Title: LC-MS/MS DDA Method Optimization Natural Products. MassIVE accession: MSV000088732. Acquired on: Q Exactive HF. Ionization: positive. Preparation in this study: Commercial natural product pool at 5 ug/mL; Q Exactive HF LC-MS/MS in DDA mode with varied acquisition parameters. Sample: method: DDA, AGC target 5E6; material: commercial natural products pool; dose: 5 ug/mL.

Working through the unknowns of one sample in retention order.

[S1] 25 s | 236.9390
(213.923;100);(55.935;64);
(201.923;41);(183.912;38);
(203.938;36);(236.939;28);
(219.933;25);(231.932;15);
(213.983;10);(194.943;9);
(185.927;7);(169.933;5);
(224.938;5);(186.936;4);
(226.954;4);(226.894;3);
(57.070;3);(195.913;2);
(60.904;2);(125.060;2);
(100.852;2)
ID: Reads as inorganic or metal-containing ion.

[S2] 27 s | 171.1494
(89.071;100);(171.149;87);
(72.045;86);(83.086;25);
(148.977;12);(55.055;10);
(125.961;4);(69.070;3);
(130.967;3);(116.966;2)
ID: Ion C9H19N2O+, likely [M+H]+ of C9H18N2O; structure open.
Peaks:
  171.149 = C9H19N2O+ (precursor)
  89.071 = C3H9N2O+ (C6H10 lost)
  83.086 = C6H11+ (C3H8N2O lost)
  72.045 = C3H6NO+ (C6H13N lost)
  55.055 = C4H7+
Chance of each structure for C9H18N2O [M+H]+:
  3-Cyclohexyl-1,1-dimethylurea, CN(C)C(=O)NC1CCCCC1: 0.14
  something else: 0.86

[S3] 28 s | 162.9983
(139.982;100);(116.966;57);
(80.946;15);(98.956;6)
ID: Reads as inorganic or metal-containing ion.

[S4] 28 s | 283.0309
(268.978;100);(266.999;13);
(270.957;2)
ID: Reads as inorganic or metal-containing ion.

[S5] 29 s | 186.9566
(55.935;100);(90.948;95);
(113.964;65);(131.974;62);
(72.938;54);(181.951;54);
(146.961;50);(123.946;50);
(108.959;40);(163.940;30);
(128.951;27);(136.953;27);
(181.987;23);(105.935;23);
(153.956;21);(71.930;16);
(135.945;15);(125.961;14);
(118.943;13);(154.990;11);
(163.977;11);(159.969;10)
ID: Reads as inorganic or metal-containing ion.

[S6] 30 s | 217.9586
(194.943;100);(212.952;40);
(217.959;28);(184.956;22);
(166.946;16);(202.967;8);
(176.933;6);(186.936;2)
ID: Reads as inorganic or metal-containing ion.

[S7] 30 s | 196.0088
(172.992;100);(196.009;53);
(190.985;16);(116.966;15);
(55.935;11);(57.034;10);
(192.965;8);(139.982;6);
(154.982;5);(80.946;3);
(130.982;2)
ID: Reads as inorganic or metal-containing ion.

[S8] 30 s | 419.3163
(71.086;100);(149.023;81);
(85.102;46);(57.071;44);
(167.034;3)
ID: Ion C26H43O4+, likely [M+H]+ of C26H42O4; structure open. Class: Benzene and substituted derivatives.
Peaks:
  149.023 = C8H5O3+
  85.102 = C6H13+
  71.086 = C5H11+
  57.071 = C4H9+
Chance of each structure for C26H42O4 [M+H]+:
  Diisononyl phthalate, CC(C)CCCCCCOC(=O)c1ccccc1C(=O)OCCCCCCC(C)C: 0.30
  Bis(3,5,5-trimethylhexyl) phthalate, CC(CCOC(=O)c1ccccc1C(=O)OCCC(C)CC(C)(C)C)CC(C)(C)C: 0.05
  bis(2,4-dimethylheptyl) benzene-1,2-dicarboxylate, CCCC(C)CC(C)COC(=O)c1ccccc1C(=O)OCC(C)CC(C)CCC: 0.03
  something else: 0.62

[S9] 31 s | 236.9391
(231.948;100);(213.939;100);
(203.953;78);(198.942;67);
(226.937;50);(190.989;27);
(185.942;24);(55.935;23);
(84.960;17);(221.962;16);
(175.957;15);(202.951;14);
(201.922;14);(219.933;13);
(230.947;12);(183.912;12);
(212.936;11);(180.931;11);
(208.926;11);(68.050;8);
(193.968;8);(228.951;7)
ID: Reads as inorganic or metal-containing ion.

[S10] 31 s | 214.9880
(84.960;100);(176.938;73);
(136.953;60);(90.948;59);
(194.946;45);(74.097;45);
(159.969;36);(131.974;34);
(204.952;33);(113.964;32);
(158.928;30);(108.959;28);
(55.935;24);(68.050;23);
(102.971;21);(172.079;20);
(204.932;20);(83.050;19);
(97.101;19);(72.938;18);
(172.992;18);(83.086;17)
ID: Reads as inorganic or metal-containing ion.

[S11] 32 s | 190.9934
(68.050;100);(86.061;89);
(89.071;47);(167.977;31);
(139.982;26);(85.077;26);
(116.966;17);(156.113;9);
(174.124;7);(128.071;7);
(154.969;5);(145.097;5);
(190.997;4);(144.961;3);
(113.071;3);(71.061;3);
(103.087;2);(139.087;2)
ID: Reads as inorganic or metal-containing ion. This scan alone may not settle the call.

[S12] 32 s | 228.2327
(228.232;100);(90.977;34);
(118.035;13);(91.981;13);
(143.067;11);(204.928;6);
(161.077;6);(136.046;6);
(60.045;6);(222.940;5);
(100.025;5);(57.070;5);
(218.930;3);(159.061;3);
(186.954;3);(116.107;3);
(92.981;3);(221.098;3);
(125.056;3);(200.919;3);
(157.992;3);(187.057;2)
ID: Best ion formula, uncertain: C14H30NO+. This scan alone may not settle the call.

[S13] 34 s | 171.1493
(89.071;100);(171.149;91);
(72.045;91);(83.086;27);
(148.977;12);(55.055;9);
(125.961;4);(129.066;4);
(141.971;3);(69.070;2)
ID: Ion C9H19N2O+, likely [M+H]+ of C9H18N2O; structure open.
Peaks:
  171.149 = C9H19N2O+ (precursor)
  89.071 = C3H9N2O+ (C6H10 lost)
  83.086 = C6H11+ (C3H8N2O lost)
  72.045 = C3H6NO+ (C6H13N lost)
  55.055 = C4H7+
Chance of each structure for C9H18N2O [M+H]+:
  3-Cyclohexyl-1,1-dimethylurea, CN(C)C(=O)NC1CCCCC1: 0.14
  something else: 0.86

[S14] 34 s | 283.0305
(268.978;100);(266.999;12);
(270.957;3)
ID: Reads as inorganic or metal-containing ion.

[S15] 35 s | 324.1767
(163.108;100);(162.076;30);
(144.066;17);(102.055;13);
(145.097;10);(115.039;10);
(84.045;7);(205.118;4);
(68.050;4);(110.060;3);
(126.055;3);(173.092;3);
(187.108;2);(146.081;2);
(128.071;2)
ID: Ion C12H26N3O7+, likely [M+H]+ of C12H25N3O7; structure open. Class: Organooxygen compounds.
Peaks:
  163.108 = C6H15N2O3+
  162.076 = C6H12NO4+
  145.097 = C6H13N2O2+
  144.066 = C6H10NO3+
  115.039 = C5H7O3+
  102.055 = C4H8NO2+
  84.045 = C4H6NO+
Chance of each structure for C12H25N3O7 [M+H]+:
  4-O-(6-Amino-6-deoxy-glucopyranosyl)-2-deoxy-streptamine, NCC1OC(OC2C(N)CC(N)C(O)C2O)C(O)C(O)C1O: 0.27
  Paromamine, NC1CC(N)C(OC2OC(CO)C(O)C(O)C2N)C(O)C1O: 0.21
  Tobramycin, fragment AB or degraded, NC1CC(N)C(OC2OC(CO)C(O)C(N)C2O)C(O)C1O: 0.10
  something else: 0.42

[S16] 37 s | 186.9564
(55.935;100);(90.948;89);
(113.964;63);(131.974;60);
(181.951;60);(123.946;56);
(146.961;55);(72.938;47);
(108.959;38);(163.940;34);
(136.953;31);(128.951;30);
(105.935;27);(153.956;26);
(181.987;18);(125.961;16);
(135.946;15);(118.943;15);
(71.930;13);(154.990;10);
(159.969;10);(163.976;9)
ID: Reads as inorganic or metal-containing ion.

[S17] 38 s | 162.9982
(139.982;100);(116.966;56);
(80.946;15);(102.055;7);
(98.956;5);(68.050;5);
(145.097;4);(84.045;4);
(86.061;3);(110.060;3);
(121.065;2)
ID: Reads as inorganic or metal-containing ion.

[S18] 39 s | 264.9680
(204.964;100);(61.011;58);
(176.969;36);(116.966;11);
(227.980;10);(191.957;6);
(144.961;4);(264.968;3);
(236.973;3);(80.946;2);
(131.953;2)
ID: Reads as inorganic or metal-containing ion.

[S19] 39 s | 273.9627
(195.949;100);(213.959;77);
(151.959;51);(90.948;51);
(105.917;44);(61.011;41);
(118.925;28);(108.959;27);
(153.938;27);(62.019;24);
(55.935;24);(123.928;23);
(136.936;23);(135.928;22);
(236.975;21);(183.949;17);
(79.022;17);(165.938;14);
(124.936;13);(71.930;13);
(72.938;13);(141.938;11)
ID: Reads as inorganic or metal-containing ion.

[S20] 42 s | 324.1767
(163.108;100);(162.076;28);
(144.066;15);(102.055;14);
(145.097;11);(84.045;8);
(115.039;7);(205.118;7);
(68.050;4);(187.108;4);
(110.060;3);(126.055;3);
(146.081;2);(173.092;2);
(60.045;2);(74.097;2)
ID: Ion C12H26N3O7+, likely [M+H]+ of C12H25N3O7; structure open. Class: Organooxygen compounds.
Peaks:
  205.118 = C8H17N2O4+
  187.108 = C8H15N2O3+
  163.108 = C6H15N2O3+
  162.076 = C6H12NO4+
  145.097 = C6H13N2O2+
  144.066 = C6H10NO3+
  115.039 = C5H7O3+
  102.055 = C4H8NO2+
  84.045 = C4H6NO+
  68.050 = C4H6N+
Chance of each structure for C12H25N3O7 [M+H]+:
  4-O-(6-Amino-6-deoxy-glucopyranosyl)-2-deoxy-streptamine, NCC1OC(OC2C(N)CC(N)C(O)C2O)C(O)C(O)C1O: 0.27
  Paromamine, NC1CC(N)C(OC2OC(CO)C(O)C(O)C2N)C(O)C1O: 0.21
  Tobramycin, fragment AB or degraded, NC1CC(N)C(OC2OC(CO)C(O)C(N)C2O)C(O)C1O: 0.10
  something else: 0.42

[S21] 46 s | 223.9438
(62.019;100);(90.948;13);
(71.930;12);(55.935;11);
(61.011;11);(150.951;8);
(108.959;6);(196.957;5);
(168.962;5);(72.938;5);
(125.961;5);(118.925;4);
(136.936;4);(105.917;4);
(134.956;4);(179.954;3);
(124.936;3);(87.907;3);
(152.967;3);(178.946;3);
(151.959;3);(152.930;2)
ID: Reads as inorganic or metal-containing ion.

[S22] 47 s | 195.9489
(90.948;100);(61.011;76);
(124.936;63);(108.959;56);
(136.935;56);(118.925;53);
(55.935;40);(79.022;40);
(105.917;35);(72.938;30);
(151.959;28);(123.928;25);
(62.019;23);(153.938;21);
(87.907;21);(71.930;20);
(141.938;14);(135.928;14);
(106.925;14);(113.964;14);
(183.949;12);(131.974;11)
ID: Reads as inorganic or metal-containing ion.
